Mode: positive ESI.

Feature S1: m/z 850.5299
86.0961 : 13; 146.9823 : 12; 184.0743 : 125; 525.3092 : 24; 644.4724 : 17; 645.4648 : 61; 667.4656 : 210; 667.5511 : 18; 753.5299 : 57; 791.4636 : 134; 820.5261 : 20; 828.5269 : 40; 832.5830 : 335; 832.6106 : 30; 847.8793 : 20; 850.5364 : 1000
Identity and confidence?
Tentative composition C48H78NNaO8P+. Likely class: Glycerophospholipids. It comes off at 5.4 min.
Annotated peaks: m/z 525.3092 C30H47NaO4P+; m/z 791.4636 C45H69NaO8P+ (loss of C3H9N); m/z 820.5261 C47H76NNaO7P+ (loss of CH2O); m/z 850.5364 C48H78NNaO8P+ (precursor)

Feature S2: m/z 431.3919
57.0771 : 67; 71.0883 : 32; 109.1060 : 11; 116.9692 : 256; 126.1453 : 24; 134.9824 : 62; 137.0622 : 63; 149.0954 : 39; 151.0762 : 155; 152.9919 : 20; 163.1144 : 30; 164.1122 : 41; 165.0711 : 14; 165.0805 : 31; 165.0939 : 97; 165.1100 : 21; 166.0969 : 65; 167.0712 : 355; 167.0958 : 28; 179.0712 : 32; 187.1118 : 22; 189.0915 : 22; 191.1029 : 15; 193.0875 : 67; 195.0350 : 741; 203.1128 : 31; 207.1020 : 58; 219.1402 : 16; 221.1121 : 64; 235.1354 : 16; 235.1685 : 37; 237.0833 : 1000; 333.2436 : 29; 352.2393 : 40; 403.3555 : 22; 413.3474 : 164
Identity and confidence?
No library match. Formula: undetermined. Fragments with one fitting formula: 167.0712 C9H11O3+, 166.0969 C8H12N3O+, 151.0762 C9H11O2+. It comes off at 5.4 min.

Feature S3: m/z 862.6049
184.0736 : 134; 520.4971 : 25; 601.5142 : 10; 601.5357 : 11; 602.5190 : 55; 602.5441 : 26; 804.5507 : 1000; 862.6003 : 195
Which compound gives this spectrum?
A weak lead: Hex2Cer 34:2;O2, C46H85NO13, [M+H]+. The selected precursor is its M+2 isotope peak. It comes off at 5.5 min.

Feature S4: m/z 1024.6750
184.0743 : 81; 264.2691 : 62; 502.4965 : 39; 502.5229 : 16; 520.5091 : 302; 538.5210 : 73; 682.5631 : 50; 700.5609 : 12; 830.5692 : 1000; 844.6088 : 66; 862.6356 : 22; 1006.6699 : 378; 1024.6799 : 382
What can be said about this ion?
Tentative composition C52H98NO18+. This spectrum alone may not be enough to confirm it. It comes off at 5.7 min.

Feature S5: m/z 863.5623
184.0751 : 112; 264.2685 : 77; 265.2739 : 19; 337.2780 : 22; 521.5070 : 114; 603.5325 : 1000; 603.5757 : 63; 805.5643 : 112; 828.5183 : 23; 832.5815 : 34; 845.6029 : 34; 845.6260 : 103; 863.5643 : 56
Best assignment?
Tentative composition C45H84O13P+. This ion alone may not settle the call. It comes off at 6.0 min.
Annotated peaks: m/z 521.5070 C38H65+; m/z 603.5325 C39H71O4+; m/z 863.5643 C45H84O13P+ (precursor)

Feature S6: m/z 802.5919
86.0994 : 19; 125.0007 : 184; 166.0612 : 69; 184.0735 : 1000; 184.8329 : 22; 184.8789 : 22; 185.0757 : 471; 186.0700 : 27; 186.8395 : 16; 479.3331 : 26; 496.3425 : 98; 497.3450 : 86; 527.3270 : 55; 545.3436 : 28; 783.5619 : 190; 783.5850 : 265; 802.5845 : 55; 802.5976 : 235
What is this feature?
Probably PC 36:2;O, C44H84NO9P, as [M+H]+. A better scan would help confirm this. It comes off at 6.2 min.
Annotated peaks: m/z 125.0007 C2H6O4P+; m/z 184.0735 C5H15NO4P+; m/z 496.3425 C24H51NO7P+; m/z 802.5976 C44H85NO9P+ (precursor)

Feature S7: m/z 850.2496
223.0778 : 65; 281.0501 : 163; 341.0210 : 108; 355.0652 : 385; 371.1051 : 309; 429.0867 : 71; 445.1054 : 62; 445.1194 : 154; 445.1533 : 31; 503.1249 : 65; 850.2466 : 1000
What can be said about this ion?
Likely siloxane background ion. It comes off at 6.2 min.

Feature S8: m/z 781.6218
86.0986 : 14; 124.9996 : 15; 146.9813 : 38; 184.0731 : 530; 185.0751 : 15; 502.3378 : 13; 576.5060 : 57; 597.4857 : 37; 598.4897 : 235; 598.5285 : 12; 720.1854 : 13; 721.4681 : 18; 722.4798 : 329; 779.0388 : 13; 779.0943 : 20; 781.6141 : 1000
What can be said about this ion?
[M+H]+ of SM 40:4;O2, C45H85N2O6P. It comes off at 6.2 min.

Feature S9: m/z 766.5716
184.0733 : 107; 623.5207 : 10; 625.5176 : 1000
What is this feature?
Tentative composition C44H81NO7P+. It comes off at 6.4 min.
Annotated peaks: m/z 184.0733 C5H15NO4P+

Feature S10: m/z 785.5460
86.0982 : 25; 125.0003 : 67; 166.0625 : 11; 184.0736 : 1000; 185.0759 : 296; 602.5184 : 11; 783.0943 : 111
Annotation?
Tentative composition C42H78N2O9P+. It comes off at 6.4 min.
Annotated peaks: m/z 125.0003 C2H6O4P+; m/z 184.0736 C5H15NO4P+

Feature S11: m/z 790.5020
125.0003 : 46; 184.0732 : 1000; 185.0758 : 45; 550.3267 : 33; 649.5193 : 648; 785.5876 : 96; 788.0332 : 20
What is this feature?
Tentative composition C42H74NNaO9P+. This ion alone may not settle the call. It comes off at 6.4 min.

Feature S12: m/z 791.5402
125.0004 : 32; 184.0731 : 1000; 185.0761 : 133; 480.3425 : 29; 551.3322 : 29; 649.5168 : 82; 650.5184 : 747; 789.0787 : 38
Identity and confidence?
Tentative composition C45H77NO8P+. The selected precursor is its M+1 isotope peak. It comes off at 6.4 min.

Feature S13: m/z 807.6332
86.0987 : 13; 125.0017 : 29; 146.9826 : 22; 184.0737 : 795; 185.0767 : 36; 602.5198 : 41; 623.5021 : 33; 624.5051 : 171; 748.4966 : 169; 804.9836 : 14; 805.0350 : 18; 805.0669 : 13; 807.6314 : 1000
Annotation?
A weak lead: SM 42:5;O2, C47H87N2O6P, [M+H]+. It comes off at 6.4 min.
Annotated peaks: m/z 184.0737 C5H15NO4P+; m/z 807.6314 C47H88N2O6P+ (precursor)

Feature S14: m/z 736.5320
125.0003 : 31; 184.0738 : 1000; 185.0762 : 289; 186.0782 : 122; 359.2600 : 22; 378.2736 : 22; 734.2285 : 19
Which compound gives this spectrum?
C42H75NO7P+; most likely C42H74NO7P as [M+H]+. No structure assigned. Likely class: Glycerophospholipids. It comes off at 6.5 min.
Annotated peaks: m/z 184.0738 C5H15NO4P+

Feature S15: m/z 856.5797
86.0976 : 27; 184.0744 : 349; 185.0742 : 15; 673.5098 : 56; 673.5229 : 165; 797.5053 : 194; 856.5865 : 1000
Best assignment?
Composition C48H84NNaO8P+; not identified further. This ion alone may not settle the call. It comes off at 6.8 min.

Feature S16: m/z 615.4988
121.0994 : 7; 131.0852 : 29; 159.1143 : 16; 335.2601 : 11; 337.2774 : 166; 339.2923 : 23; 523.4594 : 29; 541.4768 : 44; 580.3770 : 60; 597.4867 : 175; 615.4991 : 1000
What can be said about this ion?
Tentative composition C39H67O5+. This ion alone may not settle the call. It comes off at 7.0 min.

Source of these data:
Sample origin: Homo sapiens
Material: plasma
Method: QTOF positive mode
Dataset: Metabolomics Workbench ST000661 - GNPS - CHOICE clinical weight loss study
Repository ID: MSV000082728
